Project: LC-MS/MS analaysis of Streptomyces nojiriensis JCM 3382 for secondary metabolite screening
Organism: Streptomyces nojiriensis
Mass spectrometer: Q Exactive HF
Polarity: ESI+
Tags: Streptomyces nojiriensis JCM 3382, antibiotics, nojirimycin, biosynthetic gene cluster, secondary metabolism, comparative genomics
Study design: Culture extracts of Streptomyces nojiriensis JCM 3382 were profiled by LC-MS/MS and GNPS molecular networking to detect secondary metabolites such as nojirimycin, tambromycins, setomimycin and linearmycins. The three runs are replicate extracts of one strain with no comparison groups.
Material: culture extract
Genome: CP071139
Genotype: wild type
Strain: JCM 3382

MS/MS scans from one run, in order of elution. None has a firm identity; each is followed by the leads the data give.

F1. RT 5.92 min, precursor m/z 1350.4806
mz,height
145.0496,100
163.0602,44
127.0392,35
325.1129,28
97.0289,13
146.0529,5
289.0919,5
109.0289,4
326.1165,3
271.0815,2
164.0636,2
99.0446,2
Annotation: Fragments with one fitting formula: 127.0392 C6H7O3+, 97.0289 C5H5O2+. No confident formula. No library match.

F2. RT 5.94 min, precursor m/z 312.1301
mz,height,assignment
162.0775,100,
180.0881,83,C7H10N5O+
95.0860,13,C7H11+
67.0551,10,C5H7+
269.1124,9,
91.0547,9,C7H7+
178.1089,8,
113.0601,8,C6H9O2+
57.0708,7,C4H9+
109.1016,7,C8H13+
163.0804,7,
85.0654,7,C5H9O+
81.0705,6,C6H9+
83.0861,6,C6H11+
Annotation: Ion C12H18N5O5+, likely [M+H]+ of C12H17N5O5; structure open.
Chance of each structure for C12H17N5O5 [M+H]+: OCCNc1ncnc2c1ncn2C1OC(CO)C(O)C1O 14%; N2,N2-Dimethylguanosine, CN(C)c1nc2c(ncn2C2OC(CO)C(O)C2O)c(=O)[nH]1 3%; none of these 83%

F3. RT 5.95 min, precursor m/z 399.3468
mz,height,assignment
111.0445,100,C6H7O2+
129.0548,89,C6H9O3+
71.0863,79,C5H11+
101.0602,63,C5H9O2+
85.1018,51,C6H13+
57.0708,50,C4H9+
149.0234,49,
147.0655,14,C6H11O4+
55.0551,10,C4H7+
83.0498,9,C5H7O+
83.0863,7,C6H11+
67.0552,7,C5H7+
109.1014,7,C8H13+
112.0475,6,
Annotation: Ion C24H47O4+, likely [M+H]+ of C24H46O4; structure open.
Chance of each structure for C24H46O4 [M+H]+: bis(7-methyloctyl) hexanedioate, CC(C)CCCCCCOC(=O)CCCCC(=O)OCCCCCCC(C)C 16%; dinonyl hexanedioate, CCCCCCCCCOC(=O)CCCCC(=O)OCCCCCCCCC 3%; none of these 81%

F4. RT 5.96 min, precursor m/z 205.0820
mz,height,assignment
60.0453,100,C2H6NO+
113.9640,48,
149.0235,41,
85.0290,22,C4H5O2+
102.0554,21,C4H8NO2+
205.0815,18,precursor
97.0289,13,C5H5O2+
126.0553,11,C6H8NO2+ loss of CH5NO3
144.0657,10,C6H10NO3+ loss of CH3NO2
120.0657,10,C4H10NO3+ loss of C3H3NO2
138.0552,10,
84.0451,8,C4H6NO+
161.1285,7,
57.0708,7,C4H9+
Annotation: Best ion formula, uncertain: C7H13N2O5+. The call may need more than this one scan.
Chance of each structure for C7H12N2O5 [M+H]+: glycyl-glutamate, NCC(=O)NC(CCC(=O)O)C(=O)O 42%; none of these 58%

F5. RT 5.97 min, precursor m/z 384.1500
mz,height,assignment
138.0551,100,C7H8NO2+
168.0655,36,C8H10NO3+
186.0761,26,C8H12NO4+
126.0552,21,C6H8NO2+
144.0656,19,C6H10NO3+
204.0866,19,C8H14NO5+
85.0292,18,C4H5O2+
67.0551,18,C5H7+
252.0733,15,
95.0861,15,C7H11+
109.1016,14,C8H13+
57.0708,12,C4H9+
81.0706,9,C6H9+
113.0600,8,C6H9O2+
Annotation: [M+H]+ of C14H25NO11; a weak lead is Glycan Lacto-N-biose, CC(=O)NC1C(O)OC(CO)C(O)C1OC1OC(CO)C(O)C(O)C1O or something close to it.

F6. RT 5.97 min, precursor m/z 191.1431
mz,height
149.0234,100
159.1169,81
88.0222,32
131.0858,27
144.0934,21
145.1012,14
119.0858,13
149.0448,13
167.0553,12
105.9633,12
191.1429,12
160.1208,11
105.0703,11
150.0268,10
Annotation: The ion is C13H19O+.

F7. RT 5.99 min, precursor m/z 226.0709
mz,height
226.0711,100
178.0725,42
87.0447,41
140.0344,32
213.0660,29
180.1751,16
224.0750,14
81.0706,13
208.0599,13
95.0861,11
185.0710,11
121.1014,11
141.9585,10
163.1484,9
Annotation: Ion C10H12NO5+, likely [M+H]+ of C10H11NO5; structure open.

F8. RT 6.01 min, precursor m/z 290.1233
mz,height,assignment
290.1241,100,precursor
128.1072,71,C7H14NO+
272.1132,58,C12H18NO6+ loss of H2O
161.0597,58,C10H9O2+
97.0289,50,C5H5O2+
127.0390,45,C6H7O3+
85.0291,42,C4H5O2+
128.0707,31,C6H10NO2+
57.0710,24,C4H9+
274.0913,23,
109.0288,23,C6H5O2+
116.0708,22,C5H10NO2+
127.0159,21,
132.0657,19,C5H10NO3+
Annotation: Ion C12H20NO7+, likely [M+H]+ of C12H19NO7; structure open.

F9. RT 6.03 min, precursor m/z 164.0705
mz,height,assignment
146.0601,100,C9H8NO+ loss of H2O
164.0705,42,precursor
85.0290,29,C4H5O2+ loss of C5H5N
69.0343,11,C4H5O+ loss of C5H5NO
147.0636,10,
105.0340,9,C7H5O+ loss of C2H5NO
113.9641,7,
97.0288,4,C5H5O2+ loss of C4H5N
127.0394,4,
116.0531,3,
142.9671,3,
61.0293,3,
124.0396,3,
132.0809,2,
Annotation: Ion C9H10NO2+, likely [M+H]+ of C9H9NO2; structure open.
Chance of each structure for C9H9NO2 [M+H]+: 3-hydroxy-3-methyloxindole, CC1(O)C(=O)Nc2ccccc21 40%; none of these 60%

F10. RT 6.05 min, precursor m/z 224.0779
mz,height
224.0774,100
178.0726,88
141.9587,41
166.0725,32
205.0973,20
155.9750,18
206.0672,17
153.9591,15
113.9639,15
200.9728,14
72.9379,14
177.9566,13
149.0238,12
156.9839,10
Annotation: Best ion formula, uncertain: C8H10N5O3+. The call may need more than this one scan.

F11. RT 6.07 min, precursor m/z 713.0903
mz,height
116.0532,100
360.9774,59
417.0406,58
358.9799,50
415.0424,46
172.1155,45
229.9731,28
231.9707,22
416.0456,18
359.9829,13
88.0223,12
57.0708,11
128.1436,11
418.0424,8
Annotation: Fragments with one fitting formula: 128.1436 C8H18N+. No confident formula. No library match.

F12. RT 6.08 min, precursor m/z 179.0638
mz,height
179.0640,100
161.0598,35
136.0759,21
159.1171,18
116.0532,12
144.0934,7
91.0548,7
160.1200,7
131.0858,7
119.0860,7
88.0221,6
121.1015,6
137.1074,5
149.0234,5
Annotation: Fragments with one fitting formula: 131.0858 C10H11+, 119.0860 C9H11+, 91.0548 C7H7+. Often a marker: 91.0548 (benzyl or tropylium); isomers are possible. No confident formula. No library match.

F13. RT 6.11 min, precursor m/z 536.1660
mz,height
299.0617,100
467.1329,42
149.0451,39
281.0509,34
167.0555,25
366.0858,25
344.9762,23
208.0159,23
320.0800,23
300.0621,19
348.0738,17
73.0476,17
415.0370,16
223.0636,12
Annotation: Fragments with one fitting formula: 149.0451 C5H9O5+. No confident formula. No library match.

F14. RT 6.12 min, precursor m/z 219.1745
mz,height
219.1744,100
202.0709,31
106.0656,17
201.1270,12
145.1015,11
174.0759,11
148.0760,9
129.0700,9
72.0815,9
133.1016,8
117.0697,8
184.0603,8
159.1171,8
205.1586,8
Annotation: Fragments with one fitting formula: 159.1171 C12H15+, 145.1015 C11H13+, 133.1016 C10H13+. No confident formula. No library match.

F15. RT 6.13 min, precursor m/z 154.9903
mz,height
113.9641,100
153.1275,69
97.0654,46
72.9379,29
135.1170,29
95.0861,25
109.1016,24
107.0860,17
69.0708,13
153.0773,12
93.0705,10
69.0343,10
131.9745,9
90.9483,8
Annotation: No confident formula. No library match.

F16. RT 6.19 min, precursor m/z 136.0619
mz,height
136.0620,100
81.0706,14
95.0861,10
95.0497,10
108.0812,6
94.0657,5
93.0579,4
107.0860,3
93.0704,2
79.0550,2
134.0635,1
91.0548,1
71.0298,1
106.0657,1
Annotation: Best ion formula, uncertain: C5H6N5+. The call may need more than this one scan.

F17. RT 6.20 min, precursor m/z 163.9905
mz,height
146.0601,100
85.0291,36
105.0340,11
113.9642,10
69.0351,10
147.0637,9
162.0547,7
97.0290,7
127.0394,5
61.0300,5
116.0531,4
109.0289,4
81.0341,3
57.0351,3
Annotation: No confident formula. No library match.

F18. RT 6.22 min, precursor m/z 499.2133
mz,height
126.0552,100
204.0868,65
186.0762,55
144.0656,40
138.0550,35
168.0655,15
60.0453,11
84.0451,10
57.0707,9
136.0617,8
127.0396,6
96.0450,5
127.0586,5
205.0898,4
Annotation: Formula candidates: C19H35N2O13+ (score 0.52, explains 74%). Under C19H35N2O13+: main product ions: 204.0868 C8H14NO5+, 186.0762 C8H12NO4+, 168.0655 C8H10NO3+, 144.0656 C6H10NO3+, 138.0550 C7H8NO2+, 136.0617 C4H10NO4+, 127.0396 C6H7O3+, 126.0552 C6H8NO2+, 96.0450 C5H6NO+, 84.0451 C4H6NO+, 60.0453 C2H6NO+, 57.0707 C4H9+. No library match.

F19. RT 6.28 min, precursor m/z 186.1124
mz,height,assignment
186.1126,100,precursor
121.9665,19,
144.0656,17,C6H10NO3+ loss of C3H6
138.0550,13,C7H8NO2+ loss of C2H8O
126.0552,12,C6H8NO2+ loss of C3H8O
168.9773,9,
74.0720,9,
127.0393,7,C6H7O3+ loss of C3H9N
98.0604,7,C5H8NO+ loss of C4H8O2
167.0820,5,
114.9564,5,
123.9645,4,
131.0857,4,
97.0289,4,C5H5O2+ loss of C4H11NO
Annotation: Best ion formula, uncertain: C9H16NO3+. The call may need more than this one scan.

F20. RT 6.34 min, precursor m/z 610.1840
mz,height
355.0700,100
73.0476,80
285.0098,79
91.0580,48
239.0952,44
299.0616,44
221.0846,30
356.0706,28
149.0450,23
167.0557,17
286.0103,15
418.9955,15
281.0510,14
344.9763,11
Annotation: Fragments with one fitting formula: 149.0450 C5H9O5+. No confident formula. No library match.

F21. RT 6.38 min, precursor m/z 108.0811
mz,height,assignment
108.0812,100,precursor
93.0578,93,C6H7N+•
87.0046,10,
77.9995,7,
94.0611,5,
86.0070,2,
Annotation: [M+H]+ of C7H9N; probably N-Methylaniline, CNc1ccccc1 or a near isomer. Likely class: Organonitrogen compounds.
Chance of each structure for C7H9N [M+H]+: N-Methylaniline, CNc1ccccc1 46%; none of these 54%

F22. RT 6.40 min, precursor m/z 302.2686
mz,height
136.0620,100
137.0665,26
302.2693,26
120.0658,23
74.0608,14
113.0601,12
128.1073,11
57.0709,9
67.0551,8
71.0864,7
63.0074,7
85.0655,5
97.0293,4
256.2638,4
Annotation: Best ion formula, uncertain: C17H36NO3+. The call may need more than this one scan. Some main peaks are unassigned, so the spectrum may be mixed.

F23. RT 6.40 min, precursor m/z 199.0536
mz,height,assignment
181.0432,100,C8H9N2OS+ loss of H2O
199.0539,27,precursor
153.0482,13,C7H9N2S+ loss of CH2O2
128.9510,8,
182.0466,8,
158.1541,7,
74.0973,6,
69.0707,5,C5H9+
159.1170,4,
197.0385,4,
111.1174,4,
158.9617,3,
55.0552,3,
100.0764,3,
Annotation: Best ion formula, uncertain: C8H11N2O2S+.

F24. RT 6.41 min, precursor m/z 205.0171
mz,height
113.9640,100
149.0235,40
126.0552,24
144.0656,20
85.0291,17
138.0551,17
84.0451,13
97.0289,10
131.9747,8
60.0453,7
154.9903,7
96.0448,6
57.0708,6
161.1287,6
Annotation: Likely iron adduct ion: FeC7H9N4+.

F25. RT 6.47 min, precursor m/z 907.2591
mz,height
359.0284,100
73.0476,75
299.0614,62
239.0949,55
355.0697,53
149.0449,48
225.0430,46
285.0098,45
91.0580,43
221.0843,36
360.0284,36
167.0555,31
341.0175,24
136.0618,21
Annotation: Fragments with one fitting formula: 149.0449 C5H9O5+, 136.0618 C5H6N5+. Often a marker: 136.0618 (protonated adenine); isomers are possible. No confident formula. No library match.

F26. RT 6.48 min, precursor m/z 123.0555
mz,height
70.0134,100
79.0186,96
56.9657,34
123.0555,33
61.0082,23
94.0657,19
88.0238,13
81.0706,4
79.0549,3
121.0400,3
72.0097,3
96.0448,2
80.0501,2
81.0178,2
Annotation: Best ion formula, uncertain: C6H7N2O+. Some main peaks are unassigned, so the spectrum may be mixed.

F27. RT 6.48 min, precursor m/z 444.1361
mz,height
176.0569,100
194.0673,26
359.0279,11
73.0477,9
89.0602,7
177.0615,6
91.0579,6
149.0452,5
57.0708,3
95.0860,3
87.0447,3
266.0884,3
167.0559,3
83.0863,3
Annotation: Fragments with one fitting formula: 89.0602 C4H9O2+. No confident formula. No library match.

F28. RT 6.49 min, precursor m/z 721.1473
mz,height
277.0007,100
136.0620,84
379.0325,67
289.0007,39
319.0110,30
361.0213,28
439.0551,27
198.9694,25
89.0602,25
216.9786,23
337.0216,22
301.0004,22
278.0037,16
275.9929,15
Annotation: Fragments with one fitting formula: 136.0620 C5H6N5+, 89.0602 C4H9O2+. Often a marker: 136.0620 (protonated adenine), 89.0602 (polyethylene glycol unit); isomers are possible. No confident formula. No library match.

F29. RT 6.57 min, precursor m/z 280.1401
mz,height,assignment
164.0933,100,C7H10N5+
149.0236,22,C8H5O3+
117.0550,10,C5H9O3+
165.0974,7,
280.1401,5,precursor
99.0446,3,
150.0269,2,
57.0708,2,
Annotation: Ion C12H18N5O3+, likely [M+H]+ of C12H17N5O3; structure open.
